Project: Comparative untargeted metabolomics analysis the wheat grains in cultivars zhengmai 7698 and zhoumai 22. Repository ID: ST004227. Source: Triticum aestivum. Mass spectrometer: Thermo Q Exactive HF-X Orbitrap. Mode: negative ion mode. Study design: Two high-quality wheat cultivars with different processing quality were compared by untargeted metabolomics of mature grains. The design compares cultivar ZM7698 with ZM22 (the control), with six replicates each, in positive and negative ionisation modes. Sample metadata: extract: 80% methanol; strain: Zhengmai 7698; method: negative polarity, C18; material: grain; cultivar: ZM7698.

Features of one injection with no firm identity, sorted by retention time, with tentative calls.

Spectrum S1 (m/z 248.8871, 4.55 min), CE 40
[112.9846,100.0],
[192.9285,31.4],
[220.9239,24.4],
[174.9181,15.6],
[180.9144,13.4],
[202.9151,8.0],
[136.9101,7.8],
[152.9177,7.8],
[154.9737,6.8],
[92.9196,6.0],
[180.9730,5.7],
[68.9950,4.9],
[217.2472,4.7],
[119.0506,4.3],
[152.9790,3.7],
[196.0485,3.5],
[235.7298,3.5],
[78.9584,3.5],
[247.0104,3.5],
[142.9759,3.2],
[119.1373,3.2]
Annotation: Reads as inorganic or metal-containing ion. (p = 0.80) The spectrum may be mixed.

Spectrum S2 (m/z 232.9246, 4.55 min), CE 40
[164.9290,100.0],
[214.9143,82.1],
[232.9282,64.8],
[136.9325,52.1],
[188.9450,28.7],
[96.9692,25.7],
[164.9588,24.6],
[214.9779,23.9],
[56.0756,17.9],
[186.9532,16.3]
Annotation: Reads as inorganic or metal-containing ion. (p = 0.80) The spectrum may be mixed.

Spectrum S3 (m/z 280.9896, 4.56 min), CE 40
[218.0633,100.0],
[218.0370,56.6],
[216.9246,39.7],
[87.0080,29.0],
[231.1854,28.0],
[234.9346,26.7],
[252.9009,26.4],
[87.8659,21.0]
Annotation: Reads as inorganic or metal-containing ion. This scan alone may not settle the call. (p = 0.78) The spectrum may be mixed.

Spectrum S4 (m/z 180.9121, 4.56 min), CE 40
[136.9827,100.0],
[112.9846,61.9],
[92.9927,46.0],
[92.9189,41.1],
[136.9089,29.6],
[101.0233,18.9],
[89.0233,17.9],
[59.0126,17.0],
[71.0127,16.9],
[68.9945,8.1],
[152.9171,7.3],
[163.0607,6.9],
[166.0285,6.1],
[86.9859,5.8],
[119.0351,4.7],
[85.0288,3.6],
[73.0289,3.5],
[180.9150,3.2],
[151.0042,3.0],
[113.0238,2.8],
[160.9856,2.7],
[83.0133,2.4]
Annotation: No confident formula. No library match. The spectrum may be mixed.

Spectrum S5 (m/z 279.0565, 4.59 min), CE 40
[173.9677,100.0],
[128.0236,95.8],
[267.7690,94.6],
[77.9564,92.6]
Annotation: Reads as inorganic or metal-containing ion. (p = 0.65) The spectrum may be mixed.

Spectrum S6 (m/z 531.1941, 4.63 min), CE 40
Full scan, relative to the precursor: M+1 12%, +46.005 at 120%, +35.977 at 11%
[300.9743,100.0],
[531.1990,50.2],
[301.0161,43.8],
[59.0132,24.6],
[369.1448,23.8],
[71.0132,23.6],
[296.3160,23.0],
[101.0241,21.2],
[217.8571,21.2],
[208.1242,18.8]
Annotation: Formula candidates: C28H30F3N2O3S-, score 0.47. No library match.

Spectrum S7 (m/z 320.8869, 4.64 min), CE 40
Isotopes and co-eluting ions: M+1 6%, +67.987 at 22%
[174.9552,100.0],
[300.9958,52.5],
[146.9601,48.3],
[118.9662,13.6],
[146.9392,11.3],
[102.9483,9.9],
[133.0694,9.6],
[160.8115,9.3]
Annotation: Reads as inorganic or metal-containing ion. (p = 0.80)

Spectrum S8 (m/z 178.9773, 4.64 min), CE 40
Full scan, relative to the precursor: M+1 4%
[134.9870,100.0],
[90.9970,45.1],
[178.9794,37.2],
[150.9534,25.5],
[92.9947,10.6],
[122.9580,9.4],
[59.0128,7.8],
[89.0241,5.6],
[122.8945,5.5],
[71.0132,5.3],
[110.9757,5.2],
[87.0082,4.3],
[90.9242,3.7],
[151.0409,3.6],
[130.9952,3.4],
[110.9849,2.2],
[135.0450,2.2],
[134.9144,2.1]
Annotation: Mass differences fit CO2 to 134.9870. No confident formula. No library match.

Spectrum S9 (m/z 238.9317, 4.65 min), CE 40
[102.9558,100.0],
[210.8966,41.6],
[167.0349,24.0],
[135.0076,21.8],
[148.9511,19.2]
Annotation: Reads as inorganic or metal-containing ion. (p = 0.65) The spectrum may be mixed.

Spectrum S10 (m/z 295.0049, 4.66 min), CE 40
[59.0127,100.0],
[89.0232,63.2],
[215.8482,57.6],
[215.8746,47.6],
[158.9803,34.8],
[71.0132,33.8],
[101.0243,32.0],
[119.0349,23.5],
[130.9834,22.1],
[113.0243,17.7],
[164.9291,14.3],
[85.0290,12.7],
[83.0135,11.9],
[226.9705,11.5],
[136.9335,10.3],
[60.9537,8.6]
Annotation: No confident formula. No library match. The spectrum may be mixed.

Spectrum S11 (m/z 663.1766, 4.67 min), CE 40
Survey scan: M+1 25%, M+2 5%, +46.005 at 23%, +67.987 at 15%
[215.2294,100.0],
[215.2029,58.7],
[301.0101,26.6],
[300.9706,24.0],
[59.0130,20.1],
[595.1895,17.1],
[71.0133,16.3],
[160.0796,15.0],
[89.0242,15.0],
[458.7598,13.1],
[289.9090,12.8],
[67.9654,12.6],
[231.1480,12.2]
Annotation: Best ion formula, uncertain: C25H36NaO19-. Another ion of the same compound would help confirm this.

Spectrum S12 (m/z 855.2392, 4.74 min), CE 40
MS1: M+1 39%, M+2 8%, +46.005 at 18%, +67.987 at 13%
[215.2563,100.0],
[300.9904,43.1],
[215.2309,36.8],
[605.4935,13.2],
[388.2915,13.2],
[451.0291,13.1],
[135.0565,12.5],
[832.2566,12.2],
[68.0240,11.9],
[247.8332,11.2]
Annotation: Best ion formula, uncertain: C32H48NaO25-. Another ion of the same compound would help confirm this. Much of the strong signal is not assigned to this ion.

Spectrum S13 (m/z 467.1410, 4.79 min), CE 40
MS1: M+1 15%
[125.0234,100.0] [C6H5O3-],
[213.7922,41.1],
[213.7656,28.0],
[179.0552,20.2] [C6H11O6-],
[300.9866,18.6],
[89.0242,17.2] [C3H5O3-],
[59.0131,16.1] [C2H3O2-],
[101.0243,10.5] [C4H5O3-],
[71.0132,9.0] [C3H3O2-],
[119.0349,7.7] [C4H7O4-],
[113.0244,7.7] [C5H5O3-],
[221.0694,6.0],
[97.0289,5.0] [C5H5O2-],
[161.0471,4.8],
[83.9318,3.8]
Annotation: Ion C18H27O14-, likely [M-H]- of C18H28O14; structure open. (p = 0.83)

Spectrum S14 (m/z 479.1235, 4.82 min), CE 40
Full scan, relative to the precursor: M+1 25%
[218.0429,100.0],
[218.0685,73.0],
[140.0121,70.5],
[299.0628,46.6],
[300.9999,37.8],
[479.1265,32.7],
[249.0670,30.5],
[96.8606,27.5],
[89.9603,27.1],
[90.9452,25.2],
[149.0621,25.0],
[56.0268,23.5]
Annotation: Best ion formula, uncertain: C17H28NaO12S-. Another ion of the same compound would help confirm this.

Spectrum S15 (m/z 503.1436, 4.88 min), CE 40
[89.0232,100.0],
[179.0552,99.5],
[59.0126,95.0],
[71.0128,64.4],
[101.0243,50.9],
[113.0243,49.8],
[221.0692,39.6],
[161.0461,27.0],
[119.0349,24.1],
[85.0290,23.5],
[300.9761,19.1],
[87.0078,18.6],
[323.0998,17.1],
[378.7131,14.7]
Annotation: Formula candidates: C20H28N2O11P-, score 0.53. Assuming C20H28N2O11P-: fragments: 221.0692 C14H9N2O-, 179.0552 C6H11O6-, 119.0349 C4H7O4-, 113.0243 C5H5O3-, 101.0243 C4H5O3-, 89.0232 C3H5O3-, 87.0078 C3H3O3-, 85.0290 C4H5O2-, 71.0128 C3H3O2-, 59.0126 C2H3O2-. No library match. The spectrum may be mixed.

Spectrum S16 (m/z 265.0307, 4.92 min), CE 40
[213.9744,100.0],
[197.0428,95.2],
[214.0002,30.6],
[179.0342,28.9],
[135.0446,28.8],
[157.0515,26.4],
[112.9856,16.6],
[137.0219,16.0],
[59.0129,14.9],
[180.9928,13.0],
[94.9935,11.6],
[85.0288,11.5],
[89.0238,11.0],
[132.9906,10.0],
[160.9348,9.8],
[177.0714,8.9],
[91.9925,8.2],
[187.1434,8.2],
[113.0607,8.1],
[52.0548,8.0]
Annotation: No confident formula. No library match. The spectrum may be mixed.

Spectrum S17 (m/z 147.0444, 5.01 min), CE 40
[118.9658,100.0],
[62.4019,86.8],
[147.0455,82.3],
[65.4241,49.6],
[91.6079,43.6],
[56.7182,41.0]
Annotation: Best ion formula, uncertain: C9H7O2-. May be an in-source fragment. Much of the strong signal is not assigned to this ion. The spectrum may be mixed.

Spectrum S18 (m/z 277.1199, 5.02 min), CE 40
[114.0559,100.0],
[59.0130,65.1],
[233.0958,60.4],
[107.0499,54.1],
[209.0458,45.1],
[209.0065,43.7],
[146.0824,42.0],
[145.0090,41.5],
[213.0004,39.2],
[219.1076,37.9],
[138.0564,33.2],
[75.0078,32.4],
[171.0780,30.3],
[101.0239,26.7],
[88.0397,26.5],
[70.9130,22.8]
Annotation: No confident formula. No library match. The spectrum may be mixed.

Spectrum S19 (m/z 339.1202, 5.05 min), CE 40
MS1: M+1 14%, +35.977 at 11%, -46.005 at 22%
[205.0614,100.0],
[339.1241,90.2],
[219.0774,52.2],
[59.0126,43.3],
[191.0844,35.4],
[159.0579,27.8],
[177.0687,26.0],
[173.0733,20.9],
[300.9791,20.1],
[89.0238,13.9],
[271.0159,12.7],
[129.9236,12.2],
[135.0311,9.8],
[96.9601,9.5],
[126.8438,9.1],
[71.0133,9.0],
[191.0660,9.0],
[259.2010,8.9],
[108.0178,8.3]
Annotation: Best ion formula, uncertain: C13H21O10-. What was isolated is the M+2 isotope of that ion.

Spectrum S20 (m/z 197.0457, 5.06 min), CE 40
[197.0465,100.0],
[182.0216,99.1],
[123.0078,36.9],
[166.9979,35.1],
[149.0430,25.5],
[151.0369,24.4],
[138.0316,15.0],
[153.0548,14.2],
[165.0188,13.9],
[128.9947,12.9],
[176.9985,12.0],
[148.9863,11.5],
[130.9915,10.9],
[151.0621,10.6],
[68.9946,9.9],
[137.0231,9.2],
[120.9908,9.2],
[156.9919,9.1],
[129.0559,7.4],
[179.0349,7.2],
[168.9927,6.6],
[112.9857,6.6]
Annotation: Formula candidates: C9H9O5-, score 0.94. Assuming C9H9O5-: fragment formulas: 165.0188 C8H5O4-, 153.0548 C8H9O3-, 137.0231 C7H5O3-. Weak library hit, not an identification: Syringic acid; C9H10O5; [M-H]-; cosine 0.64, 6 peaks. The spectrum may be mixed.

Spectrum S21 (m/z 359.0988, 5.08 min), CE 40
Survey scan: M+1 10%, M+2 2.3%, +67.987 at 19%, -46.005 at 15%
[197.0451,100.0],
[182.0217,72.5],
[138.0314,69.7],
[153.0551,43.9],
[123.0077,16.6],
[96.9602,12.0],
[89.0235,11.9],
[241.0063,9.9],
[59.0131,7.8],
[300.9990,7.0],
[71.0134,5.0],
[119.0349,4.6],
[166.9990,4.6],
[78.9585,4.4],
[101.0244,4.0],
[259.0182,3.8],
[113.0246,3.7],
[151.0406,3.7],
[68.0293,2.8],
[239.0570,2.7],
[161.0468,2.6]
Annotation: Composition C15H19O10-; not identified further. This scan alone may not settle the call.

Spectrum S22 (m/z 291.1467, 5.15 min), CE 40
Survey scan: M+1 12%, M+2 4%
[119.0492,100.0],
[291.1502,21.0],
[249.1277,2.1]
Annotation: Formula candidates: C14H19N4O3-, score 0.44. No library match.
